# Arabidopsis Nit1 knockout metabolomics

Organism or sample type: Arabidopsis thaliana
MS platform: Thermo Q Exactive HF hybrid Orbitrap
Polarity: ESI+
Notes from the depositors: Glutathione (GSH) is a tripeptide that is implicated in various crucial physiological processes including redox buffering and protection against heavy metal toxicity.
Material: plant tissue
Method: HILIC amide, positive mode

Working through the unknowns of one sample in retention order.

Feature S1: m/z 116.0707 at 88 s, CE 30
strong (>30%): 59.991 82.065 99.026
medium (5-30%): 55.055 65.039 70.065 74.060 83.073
Ion formula C5H10NO2+; adduct and structure open. The spectrum may be mixed.

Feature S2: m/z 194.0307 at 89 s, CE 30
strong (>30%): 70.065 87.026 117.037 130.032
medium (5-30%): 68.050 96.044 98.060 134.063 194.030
Ion formula probably C6H12NO2S2+. The spectrum may be mixed.
Structure candidates for C6H11NO2S2 [M+H]+, most likely first: C[S+]([O-])C=CCCNC(=O)S (in silico): 0.14; other: 0.86
Peak formulas, by exact mass: 68.050: C4H6N+; 70.065: C4H8N+; 87.026: C4H7S+; 96.044: C5H6NO+; 98.060: C5H8NO+; 117.037: C5H9OS+; 130.032: C5H8NOS+; 134.063: C5H12NOS+; 194.030: precursor

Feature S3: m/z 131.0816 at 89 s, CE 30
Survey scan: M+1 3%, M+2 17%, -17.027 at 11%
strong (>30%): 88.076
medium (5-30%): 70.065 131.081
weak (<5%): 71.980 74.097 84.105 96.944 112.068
C5H11N2O2+; most likely C5H10N2O2 as [M+H]+. No structure assigned.
Peak formulas, by exact mass: 70.065: C4H8N+; 88.076: C4H10NO+; 131.081: precursor

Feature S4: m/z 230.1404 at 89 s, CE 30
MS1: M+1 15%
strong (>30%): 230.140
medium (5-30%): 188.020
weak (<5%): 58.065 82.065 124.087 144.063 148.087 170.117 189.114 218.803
Ion formula probably C12H16N5+. This spectrum alone may not be enough to confirm it.

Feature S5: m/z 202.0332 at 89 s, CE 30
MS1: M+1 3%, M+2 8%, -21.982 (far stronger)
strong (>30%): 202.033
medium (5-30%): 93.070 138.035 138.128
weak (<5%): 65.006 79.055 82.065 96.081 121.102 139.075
Ion formula C6H13NNaOS2+; adduct and structure open. Another ion of the same compound would help confirm this.

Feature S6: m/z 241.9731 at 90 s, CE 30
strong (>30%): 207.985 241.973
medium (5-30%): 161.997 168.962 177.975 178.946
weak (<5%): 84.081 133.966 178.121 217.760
Likely inorganic or metal-containing ion.

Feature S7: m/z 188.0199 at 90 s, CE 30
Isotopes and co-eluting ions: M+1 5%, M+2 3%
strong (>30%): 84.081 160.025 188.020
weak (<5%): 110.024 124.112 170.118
Mass differences fit CO to 160.025. Tentative formulas, best first: C7H10NOS2+ 0.80. Top candidate: [M+H]+ of C7H9NOS2. If C7H10NOS2+: main product ions: 160.025 C6H10NS2+, 84.081 C5H10N+.

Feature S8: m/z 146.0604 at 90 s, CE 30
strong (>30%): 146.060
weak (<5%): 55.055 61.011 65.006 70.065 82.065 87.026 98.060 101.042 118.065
Ion formula probably C9H8NO+. The spectrum may be mixed.
